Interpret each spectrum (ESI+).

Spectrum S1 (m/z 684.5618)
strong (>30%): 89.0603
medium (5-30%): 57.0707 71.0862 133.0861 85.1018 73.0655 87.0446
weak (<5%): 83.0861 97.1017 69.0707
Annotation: Fragments with one fitting formula: 133.0861 C6H13O3+, 89.0603 C4H9O2+, 87.0446 C4H7O2+, 85.1018 C6H13+. Often a marker: 133.0861 (polyethylene glycol unit), 89.0603 (polyethylene glycol unit); isomers are possible. Formula: undetermined. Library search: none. It comes off at 518 s.

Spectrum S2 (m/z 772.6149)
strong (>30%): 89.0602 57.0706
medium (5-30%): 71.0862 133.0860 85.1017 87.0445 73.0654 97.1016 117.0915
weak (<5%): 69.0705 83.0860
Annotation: Fragments with one fitting formula: 133.0860 C6H13O3+, 117.0915 C6H13O2+, 97.1016 C7H13+, 89.0602 C4H9O2+, 87.0445 C4H7O2+, 85.1017 C6H13+, 73.0654 C4H9O+. Often a marker: 133.0860 (polyethylene glycol unit), 89.0602 (polyethylene glycol unit); isomers are possible. Formula: undetermined. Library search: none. It comes off at 520 s.

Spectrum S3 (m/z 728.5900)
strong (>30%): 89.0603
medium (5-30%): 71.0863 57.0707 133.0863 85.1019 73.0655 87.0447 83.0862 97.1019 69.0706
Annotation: Fragments with one fitting formula: 133.0863 C6H13O3+, 97.1019 C7H13+, 89.0603 C4H9O2+, 87.0447 C4H7O2+. Often a marker: 133.0863 (polyethylene glycol unit), 89.0603 (polyethylene glycol unit); isomers are possible. Formula: undetermined. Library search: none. It comes off at 518 s.

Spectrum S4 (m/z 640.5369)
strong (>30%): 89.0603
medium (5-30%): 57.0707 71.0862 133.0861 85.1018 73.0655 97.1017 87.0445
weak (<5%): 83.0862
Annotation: Fragments with one fitting formula: 133.0861 C6H13O3+, 97.1017 C7H13+, 89.0603 C4H9O2+, 87.0445 C4H7O2+, 85.1018 C6H13+. Often a marker: 133.0861 (polyethylene glycol unit), 89.0603 (polyethylene glycol unit); isomers are possible. Formula: undetermined. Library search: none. It comes off at 519 s.

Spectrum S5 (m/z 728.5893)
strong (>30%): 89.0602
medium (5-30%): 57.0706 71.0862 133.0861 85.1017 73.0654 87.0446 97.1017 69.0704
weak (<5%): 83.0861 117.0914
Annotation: Fragments with one fitting formula: 133.0861 C6H13O3+, 97.1017 C7H13+, 89.0602 C4H9O2+, 87.0446 C4H7O2+, 85.1017 C6H13+, 73.0654 C4H9O+, 71.0862 C5H11+, 69.0704 C5H9+. Often a marker: 133.0861 (polyethylene glycol unit), 89.0602 (polyethylene glycol unit); isomers are possible. Formula: undetermined. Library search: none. It comes off at 521 s.

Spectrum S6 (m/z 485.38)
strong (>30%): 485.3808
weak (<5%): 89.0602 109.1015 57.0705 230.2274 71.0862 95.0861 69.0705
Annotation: Fragments with one fitting formula: 109.1015 C8H13+, 95.0861 C7H11+, 89.0602 C4H9O2+, 69.0705 C5H9+. Often a marker: 89.0602 (polyethylene glycol unit); isomers are possible. Formula: undetermined. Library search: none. It comes off at 509 s.

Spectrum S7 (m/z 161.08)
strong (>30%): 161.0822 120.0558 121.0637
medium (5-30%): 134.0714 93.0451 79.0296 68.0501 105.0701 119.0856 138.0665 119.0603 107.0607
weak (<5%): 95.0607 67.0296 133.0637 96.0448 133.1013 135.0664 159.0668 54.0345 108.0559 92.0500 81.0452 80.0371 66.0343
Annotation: Fragments with one fitting formula: 108.0559 C5H6N3+, 107.0607 C6H7N2+, 96.0448 C5H6NO+, 95.0607 C5H7N2+, 93.0451 C5H5N2+, 92.0500 C6H6N+, 79.0296 C4H3N2+, 68.0501 C4H6N+, 67.0296 C3H3N2+. Formula: undetermined. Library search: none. It comes off at 509 s.

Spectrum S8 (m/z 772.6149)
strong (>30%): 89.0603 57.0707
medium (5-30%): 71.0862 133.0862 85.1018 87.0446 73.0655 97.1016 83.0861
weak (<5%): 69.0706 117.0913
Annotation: Fragments with one fitting formula: 133.0862 C6H13O3+, 97.1016 C7H13+, 89.0603 C4H9O2+, 87.0446 C4H7O2+, 85.1018 C6H13+, 83.0861 C6H11+. Often a marker: 133.0862 (polyethylene glycol unit), 89.0603 (polyethylene glycol unit); isomers are possible. Formula: undetermined. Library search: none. It comes off at 517 s.

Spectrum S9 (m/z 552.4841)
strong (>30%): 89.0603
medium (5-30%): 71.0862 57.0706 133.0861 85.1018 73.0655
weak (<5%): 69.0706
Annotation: Fragments with one fitting formula: 133.0861 C6H13O3+, 89.0603 C4H9O2+, 85.1018 C6H13+. Often a marker: 133.0861 (polyethylene glycol unit), 89.0603 (polyethylene glycol unit); isomers are possible. Formula: undetermined. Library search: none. It comes off at 521 s.

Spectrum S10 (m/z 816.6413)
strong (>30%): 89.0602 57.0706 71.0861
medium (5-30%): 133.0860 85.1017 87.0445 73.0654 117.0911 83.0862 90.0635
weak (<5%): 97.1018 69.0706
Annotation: Fragments with one fitting formula: 133.0860 C6H13O3+, 117.0911 C6H13O2+, 89.0602 C4H9O2+, 87.0445 C4H7O2+, 85.1017 C6H13+, 83.0862 C6H11+, 73.0654 C4H9O+, 71.0861 C5H11+. Often a marker: 133.0860 (polyethylene glycol unit), 89.0602 (polyethylene glycol unit); isomers are possible. Formula: undetermined. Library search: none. It comes off at 517 s.

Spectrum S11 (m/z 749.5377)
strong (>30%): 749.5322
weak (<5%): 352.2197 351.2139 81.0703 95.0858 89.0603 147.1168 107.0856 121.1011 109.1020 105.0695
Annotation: Fragments with one fitting formula: 147.1168 C11H15+, 121.1011 C9H13+, 107.0856 C8H11+, 95.0858 C7H11+, 89.0603 C4H9O2+, 81.0703 C6H9+. Often a marker: 89.0603 (polyethylene glycol unit); isomers are possible. Formula: undetermined. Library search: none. It comes off at 509 s.

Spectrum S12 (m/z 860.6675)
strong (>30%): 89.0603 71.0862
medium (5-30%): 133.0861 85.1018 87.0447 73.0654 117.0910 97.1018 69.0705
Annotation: Fragments with one fitting formula: 133.0861 C6H13O3+, 117.0910 C6H13O2+, 97.1018 C7H13+, 89.0603 C4H9O2+, 87.0447 C4H7O2+, 85.1018 C6H13+, 73.0654 C4H9O+, 69.0705 C5H9+. Often a marker: 133.0861 (polyethylene glycol unit), 89.0603 (polyethylene glycol unit); isomers are possible. Formula: undetermined. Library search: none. It comes off at 519 s.

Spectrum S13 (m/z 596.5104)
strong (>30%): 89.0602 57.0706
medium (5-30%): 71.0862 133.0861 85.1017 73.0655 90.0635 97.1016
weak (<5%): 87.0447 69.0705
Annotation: Fragments with one fitting formula: 133.0861 C6H13O3+, 97.1016 C7H13+, 89.0602 C4H9O2+, 85.1017 C6H13+. Often a marker: 133.0861 (polyethylene glycol unit), 89.0602 (polyethylene glycol unit); isomers are possible. Formula: undetermined. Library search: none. It comes off at 520 s.

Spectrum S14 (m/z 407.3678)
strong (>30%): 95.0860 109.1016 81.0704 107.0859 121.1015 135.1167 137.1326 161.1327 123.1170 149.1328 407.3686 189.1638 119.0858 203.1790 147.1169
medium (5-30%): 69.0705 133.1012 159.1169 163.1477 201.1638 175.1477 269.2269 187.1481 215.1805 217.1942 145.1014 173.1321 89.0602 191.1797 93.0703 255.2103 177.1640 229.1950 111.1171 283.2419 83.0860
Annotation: Fragments with one fitting formula: 161.1327 C12H17+, 159.1169 C12H15+, 149.1328 C11H17+, 147.1169 C11H15+, 145.1014 C11H13+, 137.1326 C10H17+, 135.1167 C10H15+, 133.1012 C10H13+, 123.1170 C9H15+, 121.1015 C9H13+, 119.0858 C9H11+, 111.1171 C8H15+, 109.1016 C8H13+, 107.0859 C8H11+, 95.0860 C7H11+, 93.0703 C7H9+, 89.0602 C4H9O2+, 83.0860 C6H11+, 81.0704 C6H9+, 69.0705 C5H9+. Often a marker: 89.0602 (polyethylene glycol unit); isomers are possible. Formula: undetermined. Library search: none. It comes off at 508 s.

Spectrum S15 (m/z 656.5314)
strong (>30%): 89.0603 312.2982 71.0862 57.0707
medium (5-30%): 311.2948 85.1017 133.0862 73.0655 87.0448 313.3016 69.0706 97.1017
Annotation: Fragments with one fitting formula: 133.0862 C6H13O3+, 97.1017 C7H13+, 89.0603 C4H9O2+, 85.1017 C6H13+. Often a marker: 133.0862 (polyethylene glycol unit), 89.0603 (polyethylene glycol unit); isomers are possible. Formula: undetermined. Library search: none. It comes off at 506 s.

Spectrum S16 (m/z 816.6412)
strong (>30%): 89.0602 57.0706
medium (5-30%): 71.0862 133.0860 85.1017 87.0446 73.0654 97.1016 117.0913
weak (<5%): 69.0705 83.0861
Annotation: Fragments with one fitting formula: 133.0860 C6H13O3+, 117.0913 C6H13O2+, 97.1016 C7H13+, 89.0602 C4H9O2+, 87.0446 C4H7O2+, 85.1017 C6H13+, 73.0654 C4H9O+, 71.0862 C5H11+. Often a marker: 133.0860 (polyethylene glycol unit), 89.0602 (polyethylene glycol unit); isomers are possible. Formula: undetermined. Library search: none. It comes off at 516 s.

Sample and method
Species: Euphorbiaceae
Mass spectrometer: Q-Exactive Plus
Preparation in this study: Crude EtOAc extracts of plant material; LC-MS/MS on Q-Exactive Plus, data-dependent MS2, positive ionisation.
Method: Q-Exactive Plus, ddMS2, positive mode
Extract: ethyl acetate
Setting: New Caledonia
Material: plant crude extract
Data set: New Caledonian Euphorbiaceae part2
